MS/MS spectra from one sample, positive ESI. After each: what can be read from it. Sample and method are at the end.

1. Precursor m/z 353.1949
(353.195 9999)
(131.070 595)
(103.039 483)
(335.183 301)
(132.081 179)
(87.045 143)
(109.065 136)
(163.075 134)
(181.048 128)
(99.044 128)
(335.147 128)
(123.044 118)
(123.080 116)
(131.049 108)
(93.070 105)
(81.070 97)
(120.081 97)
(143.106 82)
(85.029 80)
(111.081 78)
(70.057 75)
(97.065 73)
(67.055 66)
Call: Fragments with one fitting formula: 132.081 C9H10N+, 120.081 C8H10N+, 111.081 C7H11O+, 109.065 C7H9O+, 103.039 C4H7O3+, 99.044 C5H7O2+, 93.070 C7H9+, 87.045 C4H7O2+, 85.029 C4H5O2+, 81.070 C6H9+. Observed at 1.9 min.

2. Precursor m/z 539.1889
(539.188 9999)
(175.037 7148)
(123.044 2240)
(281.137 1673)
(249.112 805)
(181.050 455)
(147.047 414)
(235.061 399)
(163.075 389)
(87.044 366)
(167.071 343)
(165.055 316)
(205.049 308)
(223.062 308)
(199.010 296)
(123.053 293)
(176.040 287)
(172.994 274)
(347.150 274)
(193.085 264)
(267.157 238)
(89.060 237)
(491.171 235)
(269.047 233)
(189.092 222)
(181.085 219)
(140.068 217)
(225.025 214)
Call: Likely formula C27H32O10 ([M+Na]+, ion C27H32NaO10+). This ion alone may not settle the call. Observed at 1.9 min.
Assigned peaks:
  539.188 precursor
  281.137 C13H22NaO5+
  249.112 C14H17O4+
  235.061 C12H11O5+
  205.049 C11H9O4+
  199.010 C4H7O9+
  181.050 C9H9O4+
  175.037 C8H8NaO3+
  167.071 C9H11O3+
  165.055 C9H9O3+
  163.075 C10H11O2+
  123.044 C7H7O2+
  87.044 C4H7O2+

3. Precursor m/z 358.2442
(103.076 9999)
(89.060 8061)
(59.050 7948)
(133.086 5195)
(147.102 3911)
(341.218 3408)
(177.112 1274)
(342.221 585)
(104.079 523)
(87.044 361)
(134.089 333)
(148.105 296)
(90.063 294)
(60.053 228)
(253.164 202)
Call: Likely COCCOCCOCCOCCOCCOCCOCCO (C15H32O8, [M+NH4]+). Class: Organooxygen compounds. Observed at 2.0 min.
Assigned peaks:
  341.218 C15H33O8+ loss of NH3
  177.112 C8H17O4+
  147.102 C7H15O3+ (*CCOCCOCCOC)
  133.086 C6H13O3+
  103.076 C5H11O2+ (*CCOCCOC)
  89.060 C4H9O2+
  59.050 C3H7O+
Structure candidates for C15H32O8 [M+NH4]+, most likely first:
  75% COCCOCCOCCOCCOCCOCCOCCO
  25% none of these

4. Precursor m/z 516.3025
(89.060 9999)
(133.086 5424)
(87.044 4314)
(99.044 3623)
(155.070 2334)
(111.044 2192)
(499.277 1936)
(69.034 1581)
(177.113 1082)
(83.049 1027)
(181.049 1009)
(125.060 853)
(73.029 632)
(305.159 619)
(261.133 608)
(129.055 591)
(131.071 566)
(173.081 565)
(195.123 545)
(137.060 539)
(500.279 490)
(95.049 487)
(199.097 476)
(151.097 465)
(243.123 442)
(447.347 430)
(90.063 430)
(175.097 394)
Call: Ion formula probably C22H46NO12+. Observed at 2.0 min.
Assigned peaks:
  499.277 C22H43O12+ loss of NH3
  261.133 C12H21O6+
  243.123 C12H19O5+
  199.097 C10H15O4+
  195.123 C8H19O5+
  181.049 C9H9O4+
  177.113 C8H17O4+
  173.081 C8H13O4+
  155.070 C8H11O3+
  151.097 C6H15O4+
  137.060 C8H9O2+
  133.086 C6H13O3+
  131.071 C6H11O3+
  129.055 C6H9O3+
  125.060 C7H9O2+
  111.044 C6H7O2+
  99.044 C5H7O2+
  95.049 C6H7O+
  89.060 C4H9O2+
  87.044 C4H7O2+
  83.049 C5H7O+
  73.029 C3H5O2+
  69.034 C4H5O+
Structure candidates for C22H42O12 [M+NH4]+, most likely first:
  28% OCCOCCOCCOCCOC1COC2C(OCCOCCOCCOCCO)COC12
  6% O=C(CCCCC(=O)OCCOCCOCCOCCO)OCCOCCOCCOCCO
  3% OCCOCCOCCOCCOCCOC1COC2C(OCCOCCOCCO)COC12 (in silico)
  63% none of these

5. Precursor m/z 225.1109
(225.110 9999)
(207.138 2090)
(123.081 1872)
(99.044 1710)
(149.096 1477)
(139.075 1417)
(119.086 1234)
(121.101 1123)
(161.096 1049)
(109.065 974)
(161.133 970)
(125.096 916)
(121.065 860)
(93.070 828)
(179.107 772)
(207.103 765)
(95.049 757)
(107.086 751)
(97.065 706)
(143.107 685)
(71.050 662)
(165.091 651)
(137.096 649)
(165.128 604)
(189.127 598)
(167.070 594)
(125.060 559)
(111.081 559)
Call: Losses from the precursor: CH2O2 to 179.107. Fragments with one fitting formula: 165.128 C11H17O+, 149.096 C10H13O+, 143.107 C8H15O2+, 137.096 C9H13O+, 125.096 C8H13O+, 125.060 C7H9O2+, 123.081 C8H11O+, 121.101 C9H13+, 121.065 C8H9O+, 119.086 C9H11+, 111.081 C7H11O+, 109.065 C7H9O+, 107.086 C8H11+, 99.044 C5H7O2+, 97.065 C6H9O+, 95.049 C6H7O+, 93.070 C7H9+, 71.050 C4H7O+. Observed at 2.0 min.

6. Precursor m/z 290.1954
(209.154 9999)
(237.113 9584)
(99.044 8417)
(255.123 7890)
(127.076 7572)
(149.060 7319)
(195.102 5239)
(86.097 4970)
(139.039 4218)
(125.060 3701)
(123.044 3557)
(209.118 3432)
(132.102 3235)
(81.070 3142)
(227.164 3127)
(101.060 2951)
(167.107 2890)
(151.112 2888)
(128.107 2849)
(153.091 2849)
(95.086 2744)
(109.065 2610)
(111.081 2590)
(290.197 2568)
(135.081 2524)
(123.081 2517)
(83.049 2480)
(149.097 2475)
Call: Ion formula probably C14H28NO5+. Observed at 2.0 min.
Assigned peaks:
  290.197 precursor
  227.164 C13H23O3+ loss of CH5NO2
  209.154 C13H21O2+ loss of CH7NO3
  209.118 C12H17O3+ loss of C2H11NO2
  195.102 C11H15O3+ loss of C3H13NO2
  153.091 C9H13O2+
  151.112 C10H15O+
  149.097 C10H13O+
  149.060 C9H9O2+
  139.039 C7H7O3+
  135.081 C9H11O+
  127.076 C7H11O2+
  125.060 C7H9O2+
  123.081 C8H11O+
  123.044 C7H7O2+
  111.081 C7H11O+
  109.065 C7H9O+
  101.060 C5H9O2+
  99.044 C5H7O2+
  95.086 C7H11+
  83.049 C5H7O+
  81.070 C6H9+

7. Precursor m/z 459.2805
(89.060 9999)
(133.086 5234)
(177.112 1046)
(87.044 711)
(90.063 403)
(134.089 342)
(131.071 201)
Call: Likely decaethylene glycol, OCCOCCOCCOCCOCCOCCOCCOCCOCCOCCO (C20H42O11, [M+H]+). Class: Organooxygen compounds. Observed at 2.0 min.
Assigned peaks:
  177.112 C8H17O4+ (*CCOCCOCCOCCO)
  133.086 C6H13O3+ (*CCOCCOCCO)
  89.060 C4H9O2+ (*CCOCCO)
  87.044 C4H7O2+
Structure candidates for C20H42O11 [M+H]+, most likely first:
  78% decaethylene glycol, OCCOCCOCCOCCOCCOCCOCCOCCOCCOCCO
  22% none of these

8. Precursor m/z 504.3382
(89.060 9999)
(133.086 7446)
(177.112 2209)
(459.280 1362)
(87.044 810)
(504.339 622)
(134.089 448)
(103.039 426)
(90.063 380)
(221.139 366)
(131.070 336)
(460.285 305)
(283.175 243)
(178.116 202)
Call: [M+NH4]+ of C22H46O11; best candidate, uncertain: CCOCCOCCOCCOCCOCCOCCOCCOCCOCCOCCO. Class: Organooxygen compounds. Observed at 2.0 min.
Assigned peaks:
  504.339 precursor
  459.280 C20H43O11+ loss of C2H7N
  177.112 C8H17O4+
  133.086 C6H13O3+
  103.039 C4H7O3+
  89.060 C4H9O2+
  87.044 C4H7O2+
Structure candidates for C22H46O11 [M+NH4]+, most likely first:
  64% CCOCCOCCOCCOCCOCCOCCOCCOCCOCCOCCO
  3% OCCOCCOCCOCCOCCCCOCCOCCOCCOCCOCCO
  33% none of these

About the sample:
Source: Homo sapiens
MS platform: Q Exactive
Sample: material: feces; time: day 6; method: C18 reverse phase, positive ESI, Q Exactive; extract: ethanol-water (9:1)
